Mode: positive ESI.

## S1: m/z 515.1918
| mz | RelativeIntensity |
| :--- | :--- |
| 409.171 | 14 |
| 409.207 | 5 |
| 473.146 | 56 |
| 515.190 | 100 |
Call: Likely formula C22H38O8P2 ([M+Na]+, ion C22H38NaO8P2+). This ion alone may not settle the call. RT 48 s.
Assigned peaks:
m/z 409.171 C21H31O4P2+
m/z 473.146 C19H32NaO8P2+
m/z 515.190 C22H38NaO8P2+ (precursor)

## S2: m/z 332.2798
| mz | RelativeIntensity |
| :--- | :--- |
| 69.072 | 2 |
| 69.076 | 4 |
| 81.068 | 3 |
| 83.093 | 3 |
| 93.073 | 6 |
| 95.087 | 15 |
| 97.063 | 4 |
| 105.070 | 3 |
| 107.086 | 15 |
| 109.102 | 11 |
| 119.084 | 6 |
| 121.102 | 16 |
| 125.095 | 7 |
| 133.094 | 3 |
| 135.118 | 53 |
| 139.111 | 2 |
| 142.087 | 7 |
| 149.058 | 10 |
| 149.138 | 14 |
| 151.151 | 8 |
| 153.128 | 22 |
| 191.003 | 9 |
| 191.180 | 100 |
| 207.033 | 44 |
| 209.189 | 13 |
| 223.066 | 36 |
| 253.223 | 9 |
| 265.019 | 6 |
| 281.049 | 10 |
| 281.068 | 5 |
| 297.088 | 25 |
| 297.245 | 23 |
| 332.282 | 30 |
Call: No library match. No formula scored well. Mass differences fit H2O + NH3 to 297.245. Fragments with one fitting formula: 109.102 C8H13+, 107.086 C8H11+. RT 53 s.

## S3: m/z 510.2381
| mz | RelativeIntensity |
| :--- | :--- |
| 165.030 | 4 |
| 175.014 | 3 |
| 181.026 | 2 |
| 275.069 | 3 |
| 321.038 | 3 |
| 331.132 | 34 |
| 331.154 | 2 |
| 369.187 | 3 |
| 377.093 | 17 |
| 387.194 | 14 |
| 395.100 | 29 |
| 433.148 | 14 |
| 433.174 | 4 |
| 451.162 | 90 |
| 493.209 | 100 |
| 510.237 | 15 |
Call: Best ion formula, uncertain: C22H42NO8P2+. This scan alone may not settle the call. RT 48 s.

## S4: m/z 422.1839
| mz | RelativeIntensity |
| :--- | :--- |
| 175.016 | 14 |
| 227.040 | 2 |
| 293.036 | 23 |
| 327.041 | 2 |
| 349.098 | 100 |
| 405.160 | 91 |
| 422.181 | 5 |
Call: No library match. Formula candidates: C22H29N3NaO2S+ (92% of fragment height). Mass differences fit NH3 to 405.160. RT 56 s.

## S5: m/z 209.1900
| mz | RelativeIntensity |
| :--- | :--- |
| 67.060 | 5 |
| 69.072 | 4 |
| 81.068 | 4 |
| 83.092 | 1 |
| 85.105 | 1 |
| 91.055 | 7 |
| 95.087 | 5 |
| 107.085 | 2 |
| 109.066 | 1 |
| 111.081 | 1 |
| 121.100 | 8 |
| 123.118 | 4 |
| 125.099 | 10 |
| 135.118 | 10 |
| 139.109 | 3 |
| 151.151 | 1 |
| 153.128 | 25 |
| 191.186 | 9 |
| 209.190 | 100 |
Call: The ion is C14H25O+. RT 50 s.

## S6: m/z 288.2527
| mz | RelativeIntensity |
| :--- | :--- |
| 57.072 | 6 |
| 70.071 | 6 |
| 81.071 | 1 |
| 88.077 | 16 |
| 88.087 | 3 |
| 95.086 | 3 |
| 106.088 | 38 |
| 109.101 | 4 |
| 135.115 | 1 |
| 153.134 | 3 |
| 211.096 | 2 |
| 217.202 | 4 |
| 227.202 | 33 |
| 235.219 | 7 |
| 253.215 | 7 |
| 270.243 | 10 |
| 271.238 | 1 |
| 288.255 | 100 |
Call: The ion is C16H34NO3+. This scan alone may not settle the call. RT 55 s.

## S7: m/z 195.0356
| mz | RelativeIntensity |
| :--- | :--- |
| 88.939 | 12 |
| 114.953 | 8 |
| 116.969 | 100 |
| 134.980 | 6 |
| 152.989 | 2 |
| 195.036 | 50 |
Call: Likely inorganic or metal-containing ion. RT 55 s.

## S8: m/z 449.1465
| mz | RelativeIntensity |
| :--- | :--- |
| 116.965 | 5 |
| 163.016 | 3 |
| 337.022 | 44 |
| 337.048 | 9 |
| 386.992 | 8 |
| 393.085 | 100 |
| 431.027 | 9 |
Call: Best ion formula, uncertain: C19H31O8P2+. This scan alone may not settle the call. RT 53 s.
Chance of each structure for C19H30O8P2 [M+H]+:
CC(C)(C)c1ccc(OP2(=O)OCC3(COP(=O)(O)OC3)CO2)c(C(C)(C)C)c1: 32%
not listed: 68%
Assigned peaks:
m/z 393.085 C15H23O8P2+

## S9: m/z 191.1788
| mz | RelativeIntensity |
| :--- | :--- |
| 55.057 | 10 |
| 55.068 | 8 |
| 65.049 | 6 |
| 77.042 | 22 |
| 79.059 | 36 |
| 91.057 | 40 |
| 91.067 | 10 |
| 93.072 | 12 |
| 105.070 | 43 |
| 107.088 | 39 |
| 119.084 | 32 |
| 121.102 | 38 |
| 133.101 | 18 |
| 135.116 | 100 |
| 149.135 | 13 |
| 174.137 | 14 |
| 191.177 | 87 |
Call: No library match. No formula scored well. Mass differences fit C4H8 to 135.116. Fragments with one fitting formula: 133.101 C10H13+, 121.102 C9H13+, 105.070 C8H9+. RT 50 s.

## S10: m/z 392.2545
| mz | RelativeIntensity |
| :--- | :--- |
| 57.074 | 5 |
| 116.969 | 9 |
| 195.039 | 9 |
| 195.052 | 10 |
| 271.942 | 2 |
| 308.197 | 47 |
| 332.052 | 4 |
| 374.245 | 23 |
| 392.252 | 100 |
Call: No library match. Formula candidates: C21H34N3O4+ (68% of fragment height). The first would be C21H33N3O4 as [M+H]+. Assuming C21H34N3O4+: fragments: 374.245 C21H32N3O3+, 308.197 C16H26N3O3+, 195.039 C8H7N2O4+. Mass differences fit H2O to 374.245. RT 51 s.

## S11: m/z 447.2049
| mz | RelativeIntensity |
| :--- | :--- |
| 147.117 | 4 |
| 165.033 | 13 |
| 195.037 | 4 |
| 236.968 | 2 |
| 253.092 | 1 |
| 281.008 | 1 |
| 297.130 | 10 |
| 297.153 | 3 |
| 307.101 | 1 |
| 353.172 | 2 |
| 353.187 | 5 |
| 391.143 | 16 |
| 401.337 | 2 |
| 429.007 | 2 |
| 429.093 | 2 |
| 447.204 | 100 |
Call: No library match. No formula scored well. Mass differences fit C4H8 to 391.143. Fragments with one fitting formula: 147.117 C11H15+. RT 51 s.

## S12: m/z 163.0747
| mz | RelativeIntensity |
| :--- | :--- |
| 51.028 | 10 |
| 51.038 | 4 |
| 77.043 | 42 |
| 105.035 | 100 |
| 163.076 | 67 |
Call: The ion is C10H11O2+. This scan alone may not settle the call. RT 57 s.

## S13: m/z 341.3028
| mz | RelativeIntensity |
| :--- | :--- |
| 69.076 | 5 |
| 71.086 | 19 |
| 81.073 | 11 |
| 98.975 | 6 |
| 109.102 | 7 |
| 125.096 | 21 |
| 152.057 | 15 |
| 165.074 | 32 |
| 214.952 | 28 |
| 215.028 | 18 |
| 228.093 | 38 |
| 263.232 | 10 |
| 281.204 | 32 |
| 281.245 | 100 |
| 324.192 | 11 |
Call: Best ion formula, uncertain: C21H41O3+. This scan alone may not settle the call. RT 58 s.

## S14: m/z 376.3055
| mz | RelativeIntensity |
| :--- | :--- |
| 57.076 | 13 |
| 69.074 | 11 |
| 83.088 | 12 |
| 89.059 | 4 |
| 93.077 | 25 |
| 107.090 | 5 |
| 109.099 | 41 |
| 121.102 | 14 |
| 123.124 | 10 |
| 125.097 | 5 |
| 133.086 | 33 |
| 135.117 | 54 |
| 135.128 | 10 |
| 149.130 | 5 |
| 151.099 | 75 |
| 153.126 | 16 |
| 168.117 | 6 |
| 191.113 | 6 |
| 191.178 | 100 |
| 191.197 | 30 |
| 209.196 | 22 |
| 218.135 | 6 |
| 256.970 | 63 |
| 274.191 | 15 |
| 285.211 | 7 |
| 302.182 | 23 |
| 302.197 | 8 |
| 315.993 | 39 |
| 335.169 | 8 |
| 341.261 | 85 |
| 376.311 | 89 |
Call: Best ion formula, uncertain: C20H42NO5+. This scan alone may not settle the call. RT 53 s.

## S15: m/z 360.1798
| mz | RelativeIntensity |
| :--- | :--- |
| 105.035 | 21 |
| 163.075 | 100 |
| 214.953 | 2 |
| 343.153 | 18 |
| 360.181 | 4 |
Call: [M+NH4]+ of C20H22O5; a weak lead is Di(propylene glycol) dibenzoate, CC(COCC(C)OC(=O)c1ccccc1)OC(=O)c1ccccc1 or something close to it. RT 58 s.
Chance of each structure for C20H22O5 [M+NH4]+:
Di(propylene glycol) dibenzoate, CC(COCC(C)OC(=O)c1ccccc1)OC(=O)c1ccccc1: 40%
3-(3-benzoyloxypropoxy)propyl benzoate, O=C(OCCCOCCCOC(=O)c1ccccc1)c1ccccc1: 8%
2-(2-benzoyloxypropoxy)propyl benzoate, CC(COC(=O)c1ccccc1)OCC(C)OC(=O)c1ccccc1: 4%
2-(1-benzoyloxypropan-2-yloxy)propyl benzoate, CC(COC(=O)c1ccccc1)OC(C)COC(=O)c1ccccc1: 3%
not listed: 45%
Assigned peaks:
m/z 163.075 C10H11O2+
m/z 343.153 C20H23O5+
m/z 360.181 C20H26NO5+ (precursor)

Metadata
Organism or sample type: Homo sapiens
Study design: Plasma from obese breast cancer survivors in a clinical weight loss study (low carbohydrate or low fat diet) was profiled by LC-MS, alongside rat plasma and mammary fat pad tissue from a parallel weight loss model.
Method: QTOF positive mode
Material: plasma
Dataset: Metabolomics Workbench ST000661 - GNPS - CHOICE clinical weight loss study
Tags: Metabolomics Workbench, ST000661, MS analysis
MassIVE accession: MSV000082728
